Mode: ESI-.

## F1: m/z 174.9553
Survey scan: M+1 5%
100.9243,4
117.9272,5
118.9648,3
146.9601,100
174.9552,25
Reads as inorganic or metal-containing ion. Retention 4.4 min. Collision energy 21.5.

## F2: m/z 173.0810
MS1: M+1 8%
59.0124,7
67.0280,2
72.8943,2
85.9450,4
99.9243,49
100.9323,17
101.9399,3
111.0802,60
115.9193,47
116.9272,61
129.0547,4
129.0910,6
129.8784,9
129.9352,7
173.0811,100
Reads as inorganic or metal-containing ion. Retention 4.4 min. Collision energy 21.5.

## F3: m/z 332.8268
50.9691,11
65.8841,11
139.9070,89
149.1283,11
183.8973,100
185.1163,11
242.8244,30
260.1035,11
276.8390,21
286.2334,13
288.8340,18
Reads as inorganic or metal-containing ion. Retention 4.4 min. Collision energy 21.5.

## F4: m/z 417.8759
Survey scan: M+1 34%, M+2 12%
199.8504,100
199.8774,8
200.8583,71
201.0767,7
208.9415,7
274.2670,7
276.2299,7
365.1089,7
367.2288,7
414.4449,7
Reads as inorganic or metal-containing ion. Retention 4.4 min. Collision energy 21.5.

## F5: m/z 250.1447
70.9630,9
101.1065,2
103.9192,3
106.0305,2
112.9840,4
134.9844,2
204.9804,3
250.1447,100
Reads as inorganic or metal-containing ion. A better scan would help confirm this. Retention 4.4 min. Collision energy 21.5.

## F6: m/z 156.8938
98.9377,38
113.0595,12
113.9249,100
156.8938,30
Reads as inorganic or metal-containing ion. The spectrum may be mixed. Retention 4.4 min. Collision energy 21.5.

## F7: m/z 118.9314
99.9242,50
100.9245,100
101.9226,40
Reads as inorganic or metal-containing ion. The spectrum may be mixed. Retention 4.4 min. Collision energy 21.5.

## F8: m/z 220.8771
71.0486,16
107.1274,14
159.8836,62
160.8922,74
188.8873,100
Reads as inorganic or metal-containing ion. The spectrum may be mixed. Retention 4.4 min. Collision energy 21.5.

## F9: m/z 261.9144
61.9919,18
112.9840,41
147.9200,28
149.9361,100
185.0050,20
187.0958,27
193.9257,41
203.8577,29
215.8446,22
Reads as inorganic or metal-containing ion. Retention 4.4 min. Collision energy 21.5.

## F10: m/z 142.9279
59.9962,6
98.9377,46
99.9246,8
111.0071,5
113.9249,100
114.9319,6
Reads as inorganic or metal-containing ion. A better scan would help confirm this. Retention 4.4 min. Collision energy 21.5.

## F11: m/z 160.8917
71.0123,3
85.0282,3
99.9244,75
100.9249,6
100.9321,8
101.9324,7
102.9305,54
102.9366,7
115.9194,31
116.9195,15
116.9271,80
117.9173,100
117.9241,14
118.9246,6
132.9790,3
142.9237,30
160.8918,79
Reads as inorganic or metal-containing ion. The spectrum may be mixed. Retention 4.5 min. Collision energy 21.5.

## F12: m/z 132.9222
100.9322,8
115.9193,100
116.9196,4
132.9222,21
Reads as inorganic or metal-containing ion. A better scan would help confirm this. Retention 4.5 min. Collision energy 21.5.

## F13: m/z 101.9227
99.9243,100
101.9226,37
Reads as inorganic or metal-containing ion. A better scan would help confirm this. The spectrum may be mixed. Retention 4.5 min. Collision energy 21.5.

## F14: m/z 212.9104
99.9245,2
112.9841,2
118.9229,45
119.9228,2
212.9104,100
Reads as inorganic or metal-containing ion. Retention 4.5 min. Collision energy 21.5.

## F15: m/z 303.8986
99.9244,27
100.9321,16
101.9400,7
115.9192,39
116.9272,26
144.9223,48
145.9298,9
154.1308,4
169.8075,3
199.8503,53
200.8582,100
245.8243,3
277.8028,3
Reads as inorganic or metal-containing ion. Retention 4.5 min. Collision energy 21.5.

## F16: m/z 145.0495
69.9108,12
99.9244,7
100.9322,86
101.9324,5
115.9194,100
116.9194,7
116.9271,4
Reads as inorganic or metal-containing ion. The spectrum may be mixed. Retention 4.5 min. Collision energy 21.5.

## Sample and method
Organism or sample type: Solanum lycopersicum
Instrument: Thermo Q Exactive Plus Orbitrap
Material: roots
Extract: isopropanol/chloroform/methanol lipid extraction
Strain: Moneymaker
Treatment: control (no waterlogging)
Method: C30 reversed phase, negative mode
Run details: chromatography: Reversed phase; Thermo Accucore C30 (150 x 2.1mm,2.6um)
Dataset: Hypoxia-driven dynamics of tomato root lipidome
